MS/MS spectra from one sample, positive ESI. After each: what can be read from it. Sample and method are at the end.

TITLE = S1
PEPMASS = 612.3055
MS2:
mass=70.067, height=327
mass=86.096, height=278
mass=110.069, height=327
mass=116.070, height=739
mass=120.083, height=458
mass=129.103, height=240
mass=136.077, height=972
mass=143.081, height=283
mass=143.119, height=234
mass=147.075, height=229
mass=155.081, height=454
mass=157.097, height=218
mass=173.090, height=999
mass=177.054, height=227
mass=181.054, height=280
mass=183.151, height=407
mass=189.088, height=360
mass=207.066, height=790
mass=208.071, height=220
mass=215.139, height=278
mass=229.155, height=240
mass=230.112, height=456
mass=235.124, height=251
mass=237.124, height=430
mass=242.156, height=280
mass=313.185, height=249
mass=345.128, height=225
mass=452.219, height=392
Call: Low-mass fragments fit 143.119 C7H15N2O+, 143.081 C6H11N2O2+, 136.077 C8H10NO+, 116.070 C5H10NO2+, 86.096 C5H12N+. Possible markers: 136.077 (tyrosine immonium), 86.096 (leucine or isoleucine immonium). No formula scored well. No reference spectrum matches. Retention time: 205 s.

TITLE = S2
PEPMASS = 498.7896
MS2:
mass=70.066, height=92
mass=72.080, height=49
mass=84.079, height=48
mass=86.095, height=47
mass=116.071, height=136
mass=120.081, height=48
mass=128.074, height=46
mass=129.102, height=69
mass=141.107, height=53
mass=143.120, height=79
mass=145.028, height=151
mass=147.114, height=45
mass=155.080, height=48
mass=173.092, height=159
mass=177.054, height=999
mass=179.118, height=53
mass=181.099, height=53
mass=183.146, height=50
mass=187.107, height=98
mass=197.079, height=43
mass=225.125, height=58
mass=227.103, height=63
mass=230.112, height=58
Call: Low-mass fragments fit 173.092 C7H13N2O3+, 116.071 C5H10NO2+, 70.066 C4H8N+. No formula scored well. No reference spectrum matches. Retention time: 176 s.

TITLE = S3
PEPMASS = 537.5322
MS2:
mass=184.885, height=48
mass=223.062, height=64
mass=225.044, height=46
mass=281.294, height=165
mass=282.281, height=999 C18H36NO+
mass=283.283, height=220
mass=284.292, height=53
mass=284.821, height=59
mass=285.012, height=48
mass=299.304, height=108
mass=300.310, height=51
mass=535.325, height=46
Call: Tentatively N-[2-(hexadecanoylamino)ethyl]hexadecanamide, CCCCCCCCCCCCCCCC(=O)NCCNC(=O)CCCCCCCCCCCCCCC or a related isomer (C34H68N2O2, [M+H]+). This scan alone may not settle the call. Retention time: 567 s.
Possible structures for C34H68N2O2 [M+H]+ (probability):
  N-[2-(hexadecanoylamino)ethyl]hexadecanamide, CCCCCCCCCCCCCCCC(=O)NCCNC(=O)CCCCCCCCCCCCCCC: 0.68
  other: 0.32

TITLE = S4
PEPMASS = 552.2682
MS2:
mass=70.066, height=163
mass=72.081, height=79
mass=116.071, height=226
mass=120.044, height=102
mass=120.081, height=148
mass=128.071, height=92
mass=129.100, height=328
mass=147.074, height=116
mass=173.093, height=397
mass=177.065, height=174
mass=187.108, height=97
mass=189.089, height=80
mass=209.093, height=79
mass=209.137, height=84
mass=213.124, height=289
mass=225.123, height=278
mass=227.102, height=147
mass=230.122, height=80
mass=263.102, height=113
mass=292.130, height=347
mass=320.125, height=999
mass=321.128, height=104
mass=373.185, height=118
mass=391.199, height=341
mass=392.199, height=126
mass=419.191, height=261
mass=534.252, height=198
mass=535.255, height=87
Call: Low-mass fragments fit 128.071 C6H10NO2+, 120.081 C8H10N+, 116.071 C5H10NO2+, 72.081 C4H10N+, 70.066 C4H8N+. Possible markers: 70.066 (proline immonium). No formula scored well. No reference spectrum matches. Retention time: 177 s.

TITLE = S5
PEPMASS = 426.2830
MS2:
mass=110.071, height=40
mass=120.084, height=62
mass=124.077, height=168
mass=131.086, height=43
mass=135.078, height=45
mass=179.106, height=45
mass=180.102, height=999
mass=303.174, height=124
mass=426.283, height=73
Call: Low-mass fragments fit 124.077 C7H10NO+. Formula candidates: C21H41NNaO6+ 0.08. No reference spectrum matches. Retention time: 217 s.

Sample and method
Sample origin: Acinonyx jubatus
Mass spectrometer: maXis
Treatment: beef-only diet
Extract: 50% methanol
Material: feces
Method: C18 UHPLC, maXis Q-TOF, positive mode
Study: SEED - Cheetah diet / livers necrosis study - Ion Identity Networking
Tags: cheetah, liver, diet, food, fecal
